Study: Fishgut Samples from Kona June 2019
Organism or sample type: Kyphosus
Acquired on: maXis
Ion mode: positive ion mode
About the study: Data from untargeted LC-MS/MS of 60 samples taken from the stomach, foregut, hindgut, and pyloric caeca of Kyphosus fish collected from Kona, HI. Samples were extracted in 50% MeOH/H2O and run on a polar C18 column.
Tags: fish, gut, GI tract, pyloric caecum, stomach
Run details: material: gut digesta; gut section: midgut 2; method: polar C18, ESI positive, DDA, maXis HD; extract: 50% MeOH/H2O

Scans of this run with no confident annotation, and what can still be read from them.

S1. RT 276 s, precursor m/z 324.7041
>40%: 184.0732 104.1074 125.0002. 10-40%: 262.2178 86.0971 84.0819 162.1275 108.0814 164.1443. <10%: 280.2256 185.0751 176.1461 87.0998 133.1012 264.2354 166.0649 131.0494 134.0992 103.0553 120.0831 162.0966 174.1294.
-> Fragments with one fitting formula: 108.0814 C7H10N+, 104.1074 C5H14NO+, 86.0971 C5H12N+, 84.0819 C5H10N+. Formula: undetermined. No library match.

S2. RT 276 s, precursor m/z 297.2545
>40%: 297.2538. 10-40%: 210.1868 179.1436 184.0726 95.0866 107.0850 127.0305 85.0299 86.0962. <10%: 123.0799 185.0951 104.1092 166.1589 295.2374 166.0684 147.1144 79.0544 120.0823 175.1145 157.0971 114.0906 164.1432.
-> Fragments with one fitting formula: 166.1589 C11H20N+, 164.1432 C11H18N+, 95.0866 C7H11+, 86.0962 C5H12N+, 79.0544 C6H7+. Formula: undetermined. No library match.

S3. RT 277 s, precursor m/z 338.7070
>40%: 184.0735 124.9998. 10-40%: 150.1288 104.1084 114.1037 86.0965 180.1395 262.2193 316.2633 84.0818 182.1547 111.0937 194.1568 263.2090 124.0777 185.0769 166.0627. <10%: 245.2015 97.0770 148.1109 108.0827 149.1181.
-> Fragments with one fitting formula: 97.0770 C5H9N2+, 86.0965 C5H12N+, 84.0818 C5H10N+. Formula: undetermined. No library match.

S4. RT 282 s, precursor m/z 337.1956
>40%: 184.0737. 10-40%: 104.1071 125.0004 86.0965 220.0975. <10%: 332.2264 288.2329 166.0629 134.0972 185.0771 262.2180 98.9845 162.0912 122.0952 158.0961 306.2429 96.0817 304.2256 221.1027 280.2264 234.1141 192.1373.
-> Fragments with one fitting formula: 134.0972 C9H12N+, 104.1071 C5H14NO+, 86.0965 C5H12N+. Formula: undetermined. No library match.

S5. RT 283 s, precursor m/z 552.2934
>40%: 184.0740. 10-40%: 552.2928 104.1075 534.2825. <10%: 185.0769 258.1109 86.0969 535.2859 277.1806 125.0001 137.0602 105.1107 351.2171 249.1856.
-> Losses from the precursor: H2O to 534.2825. Fragments with one fitting formula: 104.1075 C5H14NO+. Formula candidates: C27H42N3O9+, score 0.47. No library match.

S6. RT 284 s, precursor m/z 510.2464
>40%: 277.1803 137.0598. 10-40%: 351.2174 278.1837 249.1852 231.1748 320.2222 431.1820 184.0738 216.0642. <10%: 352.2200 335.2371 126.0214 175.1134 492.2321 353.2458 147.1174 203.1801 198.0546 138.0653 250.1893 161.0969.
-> Formula candidates: C24H36N3O9+, score 0.25. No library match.

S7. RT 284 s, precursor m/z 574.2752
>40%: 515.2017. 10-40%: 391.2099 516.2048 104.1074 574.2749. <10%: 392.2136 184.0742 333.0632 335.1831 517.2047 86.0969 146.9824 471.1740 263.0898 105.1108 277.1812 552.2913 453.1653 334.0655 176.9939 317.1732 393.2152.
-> Losses from the precursor: C3H9N to 515.2017. Fragments with one fitting formula: 104.1074 C5H14NO+. Formula candidates: C27H41N3NaO9+, score 0.08. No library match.

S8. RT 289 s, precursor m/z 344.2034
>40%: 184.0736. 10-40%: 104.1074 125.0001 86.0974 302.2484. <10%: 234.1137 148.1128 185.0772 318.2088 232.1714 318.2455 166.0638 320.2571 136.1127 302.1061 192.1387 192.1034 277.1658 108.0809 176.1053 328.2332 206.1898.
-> Fragments with one fitting formula: 148.1128 C10H14N+, 104.1074 C5H14NO+, 86.0974 C5H12N+. Formula: undetermined. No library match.

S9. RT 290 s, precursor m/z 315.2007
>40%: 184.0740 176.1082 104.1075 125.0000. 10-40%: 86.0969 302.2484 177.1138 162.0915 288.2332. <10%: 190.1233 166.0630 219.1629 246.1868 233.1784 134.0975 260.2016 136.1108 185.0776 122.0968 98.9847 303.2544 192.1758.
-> Fragments with one fitting formula: 104.1075 C5H14NO+, 86.0969 C5H12N+. Formula: undetermined. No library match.

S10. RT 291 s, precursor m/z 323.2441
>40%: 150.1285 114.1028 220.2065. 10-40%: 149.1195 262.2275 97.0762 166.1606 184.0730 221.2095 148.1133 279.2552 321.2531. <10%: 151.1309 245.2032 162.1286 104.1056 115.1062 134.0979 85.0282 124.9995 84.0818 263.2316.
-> Losses from the precursor: CO2 to 279.2552. Fragments with one fitting formula: 162.1286 C11H16N+, 150.1285 C10H16N+, 148.1133 C10H14N+, 114.1028 C5H12N3+, 97.0762 C5H9N2+, 85.0282 C4H5O2+, 84.0818 C5H10N+. Formula candidates: C17H31N4O2+, score 0.11. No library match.

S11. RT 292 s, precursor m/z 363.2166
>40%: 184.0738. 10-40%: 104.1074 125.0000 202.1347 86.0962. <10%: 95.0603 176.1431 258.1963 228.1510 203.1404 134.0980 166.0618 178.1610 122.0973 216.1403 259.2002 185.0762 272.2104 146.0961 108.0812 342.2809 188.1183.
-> Fragments with one fitting formula: 122.0973 C8H12N+, 104.1074 C5H14NO+, 95.0603 C5H7N2+, 86.0962 C5H12N+. Formula: undetermined. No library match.

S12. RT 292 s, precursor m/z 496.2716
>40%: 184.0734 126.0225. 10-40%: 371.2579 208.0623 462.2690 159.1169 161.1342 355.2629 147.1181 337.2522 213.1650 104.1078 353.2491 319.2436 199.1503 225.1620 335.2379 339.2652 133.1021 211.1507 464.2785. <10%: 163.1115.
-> Fragments with one fitting formula: 159.1169 C12H15+, 147.1181 C11H15+, 133.1021 C10H13+, 104.1078 C5H14NO+. Formula: undetermined. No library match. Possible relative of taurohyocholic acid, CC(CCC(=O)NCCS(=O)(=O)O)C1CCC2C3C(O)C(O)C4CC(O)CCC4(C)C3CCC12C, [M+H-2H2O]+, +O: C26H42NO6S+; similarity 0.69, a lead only.

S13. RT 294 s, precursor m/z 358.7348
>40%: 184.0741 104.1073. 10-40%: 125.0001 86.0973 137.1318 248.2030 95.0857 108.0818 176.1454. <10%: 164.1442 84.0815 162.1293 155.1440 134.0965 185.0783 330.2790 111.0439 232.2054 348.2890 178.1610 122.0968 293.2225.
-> Fragments with one fitting formula: 155.1440 C10H19O+, 134.0965 C9H12N+, 122.0968 C8H12N+, 108.0818 C7H10N+, 104.1073 C5H14NO+, 95.0857 C7H11+, 86.0973 C5H12N+, 84.0815 C5H10N+. Formula: undetermined. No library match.

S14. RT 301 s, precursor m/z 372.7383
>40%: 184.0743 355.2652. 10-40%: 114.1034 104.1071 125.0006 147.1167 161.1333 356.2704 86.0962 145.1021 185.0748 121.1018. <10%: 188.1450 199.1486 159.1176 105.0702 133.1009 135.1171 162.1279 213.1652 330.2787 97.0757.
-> Fragments with one fitting formula: 162.1279 C11H16N+, 161.1333 C12H17+, 159.1176 C12H15+, 147.1167 C11H15+, 145.1021 C11H13+, 135.1171 C10H15+, 133.1009 C10H13+, 121.1018 C9H13+, 105.0702 C8H9+, 104.1071 C5H14NO+, 97.0757 C5H9N2+, 86.0962 C5H12N+. Formula: undetermined. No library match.

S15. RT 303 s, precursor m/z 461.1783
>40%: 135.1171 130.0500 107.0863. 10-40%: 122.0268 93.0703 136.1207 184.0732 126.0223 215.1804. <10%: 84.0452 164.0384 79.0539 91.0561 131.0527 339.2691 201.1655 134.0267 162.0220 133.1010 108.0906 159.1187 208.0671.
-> Fragments with one fitting formula: 135.1171 C10H15+, 133.1010 C10H13+, 130.0500 C5H8NO3+, 107.0863 C8H11+, 93.0703 C7H9+, 84.0452 C4H6NO+, 79.0539 C6H7+. Formula candidates: C20H33N2O6S2+, score 0.22. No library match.
